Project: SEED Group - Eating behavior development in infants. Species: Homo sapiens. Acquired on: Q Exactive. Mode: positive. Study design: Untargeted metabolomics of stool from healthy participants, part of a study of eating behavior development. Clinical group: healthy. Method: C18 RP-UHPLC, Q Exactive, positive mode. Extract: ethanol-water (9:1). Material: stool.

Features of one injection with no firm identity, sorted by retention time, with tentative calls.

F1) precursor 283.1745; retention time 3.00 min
55.0547   3.0
57.0704   6.2 <C4H9+>
67.0546   2.8
69.0701   5.0 <C5H9+>
70.0655   3.6
71.0857   4.5 <C5H11+>
72.0809   2.3
81.0701   4.7 <C6H9+>
82.0652   3.5
83.0856   5.0 <C6H11+>
84.0808   6.2
85.1013   2.4
86.0966   5.5
87.0443   2.6
89.0597   100.0 <C4H9O2+>
90.0630   2.4
93.0698   2.5
95.0854   5.1 <C7H11+>
97.1012   3.2
107.0853   3.0
109.1013   3.3
121.1011   3.5
124.0757   3.8
130.0651   14.3
133.0859   40.6
135.1169   3.4
139.0502   2.8
143.0943   3.5
149.1324   3.0
177.1121   8.0 <C8H17O4+>
236.9482   4.0
237.1968   2.6
239.1489   3.9
247.2418   3.0
259.9635   2.6
Assignment: Likely Hexaethylene glycol, OCCOCCOCCOCCOCCOCCO (C12H26O7, [M+H]+). Class: Organooxygen compounds.
Structure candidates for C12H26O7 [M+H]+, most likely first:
  0.86 Hexaethylene glycol, OCCOCCOCCOCCOCCOCCO
  0.14 none of these

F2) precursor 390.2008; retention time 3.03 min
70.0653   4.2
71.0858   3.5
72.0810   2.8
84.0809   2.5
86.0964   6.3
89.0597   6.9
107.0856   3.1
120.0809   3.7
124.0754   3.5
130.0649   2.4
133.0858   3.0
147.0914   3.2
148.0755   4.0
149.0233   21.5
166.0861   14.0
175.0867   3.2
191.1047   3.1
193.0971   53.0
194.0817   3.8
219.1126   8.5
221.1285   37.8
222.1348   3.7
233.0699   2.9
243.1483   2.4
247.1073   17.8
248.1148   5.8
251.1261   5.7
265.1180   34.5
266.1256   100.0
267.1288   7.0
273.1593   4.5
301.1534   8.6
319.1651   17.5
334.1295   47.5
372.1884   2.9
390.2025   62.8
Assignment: Small ions: 89.0597 C4H9O2+, 86.0964 C5H12N+. Ranked ion formulas (unconfirmed): C20H28N3O5+ 0.30. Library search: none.

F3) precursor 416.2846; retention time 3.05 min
73.0650   43.9 <C4H9O+>
87.0441   5.3 <C4H7O2+>
89.0597   100.0 <C4H9O2+>
90.0631   3.4
107.0703   2.3
117.0910   55.4 <C6H13O2+>
133.0859   53.3
134.0892   3.1
161.1173   13.1 <C8H17O3+>
177.1122   11.7 <C8H17O4+>
399.2592   6.9 <C18H39O9+ (loss of NH3)>
Assignment: Likely 3,6,9,12,15,18,21,24-octaoxahexacosan-1-ol, CCOCCOCCOCCOCCOCCOCCOCCOCCO (C18H38O9, [M+NH4]+). Class: Organooxygen compounds.
Structure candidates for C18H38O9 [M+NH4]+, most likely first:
  0.74 3,6,9,12,15,18,21,24-octaoxahexacosan-1-ol, CCOCCOCCOCCOCCOCCOCCOCCOCCO
  0.26 none of these

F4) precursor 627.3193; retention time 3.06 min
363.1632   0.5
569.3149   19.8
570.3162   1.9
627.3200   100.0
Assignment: Ion formula probably C26H52NaO15+. A better scan would help confirm this.

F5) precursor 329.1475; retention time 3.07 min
59.0495   1.6 <C3H7O+>
70.0654   1.6 <C4H8N+>
87.0440   3.7 <C4H7O2+>
89.0597   12.3
103.0389   5.1 <C4H7O3+>
112.1119   1.4 <C7H14N+>
125.0709   1.7 <C6H9N2O+>
132.0419   5.3 <C6H7NNaO+>
133.0858   3.8
136.0758   1.9 <C8H10NO+>
146.0413   2.2 <C3H9NNaO4+>
158.0964   6.1 <C11H12N+>
159.0489   1.9
168.0544   1.2 <C10H9NaO+•>
171.0762   2.5 <C7H11N2O3+>
174.0724   2.0
181.0619   1.7 <C11H10NaO+>
183.0777   1.6 <C11H12NaO+>
185.1074   1.3 <C12H13N2+>
191.0551   11.2 <C8H10NNaO3+•>
192.0624   1.8 <C8H11NNaO3+>
196.0866   2.7 <C12H13NaO+•>
203.0747   1.7
204.0630   3.7 <C9H11NNaO3+>
205.0708   1.8 <C9H12NNaO3+•>
205.0908   2.4
218.0991   2.1
225.0883   1.3 <C13H14NaO2+>
227.1043   2.7 <C13H16NaO2+>
233.0699   1.7
240.1113   1.3
249.1180   1.5
271.1299   1.9 <C15H20NaO3+ (loss of CH2N2O)>
277.0957   1.3
293.1440   2.5
329.1469   100.0 <C16H22N2NaO4+ (precursor)>
Assignment: C16H22N2NaO4+; most likely C16H22N2O4 as [M+Na]+. No structure assigned.

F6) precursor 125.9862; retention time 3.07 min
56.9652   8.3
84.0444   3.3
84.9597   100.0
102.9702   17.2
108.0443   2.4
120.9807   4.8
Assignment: Reads as calcium adduct ion (CaC3H4NO2+).

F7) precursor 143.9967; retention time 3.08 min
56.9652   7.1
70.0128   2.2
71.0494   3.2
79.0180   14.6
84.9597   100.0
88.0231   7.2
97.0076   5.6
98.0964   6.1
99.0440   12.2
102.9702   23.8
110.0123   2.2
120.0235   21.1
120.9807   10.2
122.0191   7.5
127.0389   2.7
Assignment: Reads as inorganic or metal-containing ion. A better scan would help confirm this.

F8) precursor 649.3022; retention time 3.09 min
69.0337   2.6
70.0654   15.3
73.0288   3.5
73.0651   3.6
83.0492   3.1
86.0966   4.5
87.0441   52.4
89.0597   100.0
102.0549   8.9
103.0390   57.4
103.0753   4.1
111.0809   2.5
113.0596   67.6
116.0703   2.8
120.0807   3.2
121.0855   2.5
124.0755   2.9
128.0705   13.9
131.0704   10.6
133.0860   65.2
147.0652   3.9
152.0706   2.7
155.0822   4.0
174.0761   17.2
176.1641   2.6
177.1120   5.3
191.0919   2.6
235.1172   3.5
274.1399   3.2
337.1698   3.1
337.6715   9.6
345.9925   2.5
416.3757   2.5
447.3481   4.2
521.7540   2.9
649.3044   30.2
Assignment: Small ions: 131.0704 C6H11O3+, 128.0705 C6H10NO2+, 113.0596 C6H9O2+, 103.0390 C4H7O3+, 102.0549 C4H8NO2+, 89.0597 C4H9O2+, 87.0441 C4H7O2+, 70.0654 C4H8N+. Commonly read as 89.0597 (polyethylene glycol unit), 70.0654 (proline immonium), though other structures fit. Ranked ion formulas (unconfirmed): C25H49N2O17+ 0.22. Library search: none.

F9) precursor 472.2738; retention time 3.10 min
59.0496   9.1 <C3H7O+>
70.0654   17.7
72.0808   3.7
73.0286   6.8 <C3H5O2+>
84.0443   3.1
86.0964   9.8
87.0441   95.6 <C4H7O2+>
88.0472   4.4
89.0597   100.0 <C4H9O2+>
103.0389   94.8 <C4H7O3+>
103.0754   8.2 <C5H11O2+>
105.0696   3.1
107.0701   3.8
115.0752   7.2 <C6H11O2+>
121.0860   4.1 <C5H13O3+>
126.0549   7.3
131.0703   20.4 <C6H11O3+>
133.0858   58.4
133.1005   7.9
138.0550   6.6
147.0652   13.1 <C6H11O4+>
163.0961   3.2
175.0963   11.5 <C8H15O4+>
177.1120   11.9 <C8H17O4+>
191.0915   6.6 <C8H15O5+>
207.1222   3.6
215.0730   5.5
229.1546   12.8
235.1168   3.3
255.1007   3.5
337.1688   19.3
337.6699   5.7
384.2049   3.3
447.3454   6.8
448.3486   3.4
472.2775   13.4 <C20H42NO11+ (precursor)>
Assignment: C20H42NO11+; most likely C20H38O11 as [M+NH4]+. No structure assigned.
Structure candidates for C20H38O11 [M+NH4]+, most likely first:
  0.15 O=C1COCCOCCOCCOCCOCCOCCOCCOCCOCCO1 (in silico)
  0.03 C=COCCOCCOCCOCCOCCOCCOCCOCCOCC(=O)O
  0.82 none of these

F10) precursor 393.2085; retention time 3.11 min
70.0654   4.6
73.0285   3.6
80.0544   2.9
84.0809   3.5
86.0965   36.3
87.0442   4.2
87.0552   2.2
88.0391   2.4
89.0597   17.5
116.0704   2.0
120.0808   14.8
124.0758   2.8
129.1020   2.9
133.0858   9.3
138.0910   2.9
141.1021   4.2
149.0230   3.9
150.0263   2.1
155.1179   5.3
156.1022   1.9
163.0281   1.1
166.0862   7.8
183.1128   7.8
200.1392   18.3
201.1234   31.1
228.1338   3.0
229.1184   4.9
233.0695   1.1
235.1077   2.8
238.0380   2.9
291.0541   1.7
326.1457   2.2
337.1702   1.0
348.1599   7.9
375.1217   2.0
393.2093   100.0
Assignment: Small ions: 156.1022 C8H14NO2+, 155.1179 C8H15N2O+, 141.1021 C7H13N2O+, 124.0758 C7H10NO+, 120.0808 C8H10N+, 116.0704 C5H10NO2+, 89.0597 C4H9O2+, 88.0391 C3H6NO2+, 87.0552 C3H7N2O+, 87.0442 C4H7O2+, 86.0965 C5H12N+, 84.0809 C5H10N+, 73.0285 C3H5O2+, 70.0654 C4H8N+. Commonly read as 120.0808 (phenylalanine immonium), 89.0597 (polyethylene glycol unit), 86.0965 (leucine or isoleucine immonium), though other structures fit. Ranked ion formulas (unconfirmed): C14H29N6O7+ 0.35. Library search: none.

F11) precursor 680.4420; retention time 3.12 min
73.0650   2.1
87.0441   14.6 <C4H7O2+>
89.0597   100.0 <C4H9O2+>
131.0703   4.2 <C6H11O3+>
133.0859   60.4
175.0965   2.6
177.1121   14.8 <C8H17O4+>
221.1385   2.0
Assignment: C30H66NO15+; most likely C30H62O15 as [M+NH4]+. No structure assigned. Class: Organooxygen compounds.
Structure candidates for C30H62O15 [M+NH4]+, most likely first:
  0.43 CCOCCOCCOCCOCCOCCOCCOCCOCCOCCOCCOCCOCCOCCOCCO
  0.17 OCCOCCOCCOCCOCCOCCOCCCCOCCOCCOCCOCCOCCOCCOCCO
  0.40 none of these

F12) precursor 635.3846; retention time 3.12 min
87.0441   15.3 <C4H7O2+>
89.0597   100.0 <C4H9O2+>
131.0702   3.7
133.0859   48.0
177.1120   9.0 <C8H17O4+>
Assignment: Likely HO-PEG14-OH, OCCOCCOCCOCCOCCOCCOCCOCCOCCOCCOCCOCCOCCOCCO (C28H58O15, [M+H]+).
Structure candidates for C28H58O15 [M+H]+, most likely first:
  0.83 HO-PEG14-OH, OCCOCCOCCOCCOCCOCCOCCOCCOCCOCCOCCOCCOCCOCCO
  0.17 none of these

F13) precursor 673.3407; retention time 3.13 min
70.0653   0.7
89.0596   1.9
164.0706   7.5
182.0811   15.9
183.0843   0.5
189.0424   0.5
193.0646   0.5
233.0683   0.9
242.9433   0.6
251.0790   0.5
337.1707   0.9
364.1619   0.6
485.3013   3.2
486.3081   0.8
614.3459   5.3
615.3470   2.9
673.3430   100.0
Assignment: Ion formula probably C28H58KO15+. Another ion of the same compound would help confirm this.

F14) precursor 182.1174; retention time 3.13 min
55.0547   3.1
56.9652   4.2
69.0701   10.0 <C5H9+>
72.0446   3.4
72.0810   4.2 <C4H10N+>
72.9373   3.9
81.0700   3.3
84.0444   17.5 <C4H6NO+ (loss of C6H10O)>
95.0855   3.1
96.0807   3.3
98.0600   15.9 <C5H8NO+ (loss of C5H8O)>
98.0963   3.1
98.9841   8.5
108.0443   9.3 <C6H6NO+ (loss of C4H10O)>
113.9636   37.0
114.0549   26.7 <C5H8NO2+ (loss of C5H8)>
122.0600   6.8 <C7H8NO+ (loss of C3H8O)>
122.0962   5.8 <C8H12N+ (loss of C2H4O2)>
123.0805   5.7 <C8H11O+ (loss of C2H5NO)>
126.0549   88.6 <C6H8NO2+ (loss of C4H8)>
127.0153   3.0
131.9742   16.3
136.0757   94.3 <C8H10NO+ (loss of C2H6O)>
137.0793   4.1
139.0626   3.4
140.0705   32.0 <C7H10NO2+ (loss of C3H6)>
140.1068   7.6 <C8H14NO+ (loss of C2H2O)>
141.9585   6.3
154.0864   3.8
159.9692   8.6
161.0653   2.9
164.0706   100.0
164.1067   6.6 <C10H14NO+ (loss of H2O)>
165.0741   5.3
176.9807   17.0
182.1175   68.7 <C10H16NO2+ (precursor)>
Assignment: C10H16NO2+; most likely C10H15NO2 as [M+H]+. No structure assigned. A better scan would help confirm this.

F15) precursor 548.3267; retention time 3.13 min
73.0286   100.0 <C3H5O2+>
73.0650   2.0
87.0441   7.1 <C4H7O2+>
89.0597   73.7 <C4H9O2+>
117.0545   3.0
131.0702   2.2
133.0858   41.5
177.1120   11.1 <C8H17O4+>
205.1070   5.9 <C9H17O5+>
Assignment: C23H50NO13+; most likely C23H46O13 as [M+NH4]+. No structure assigned. Class: Carboxylic acids and derivatives.
Structure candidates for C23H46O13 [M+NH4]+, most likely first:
  0.20 O=COCCOCCOCCOCCOCCOCCOCCOCCOCCOCCOCCO (in silico)
  0.80 none of these

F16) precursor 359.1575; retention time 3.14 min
69.0702   1.3
70.0654   3.7 <C4H8N+>
72.0811   3.1 <C4H10N+>
73.0288   1.2
81.0702   1.3
84.0809   2.0
86.0965   52.3 <C5H12N+>
87.0440   2.4 <C4H7O2+>
87.0997   3.8
89.0597   17.6
102.0549   1.1
103.0390   1.9
112.1120   1.2
116.0708   1.1
120.0808   2.0
124.0758   1.5
132.1019   1.4
133.0860   7.6
144.0770   1.2
146.0576   4.0 <C7H9NNaO+>
177.1129   2.4
196.0850   1.2
199.1441   4.8 <C10H19N2O2+>
199.1805   19.2
200.1839   3.6
203.0543   1.5
204.0631   43.6 <C9H11NNaO3+>
205.0664   2.2
206.0424   9.6 <C8H9NNaO4+>
220.0578   1.2
221.0658   3.7
227.1755   5.9
228.1783   1.2
245.1854   2.0
327.1316   2.7 <C16H20N2NaO4+ (loss of CH4O)>
359.1573   100.0 <C17H24N2NaO5+ (precursor)>
Assignment: C17H24N2NaO5+; most likely C17H24N2O5 as [M+Na]+. No structure assigned.
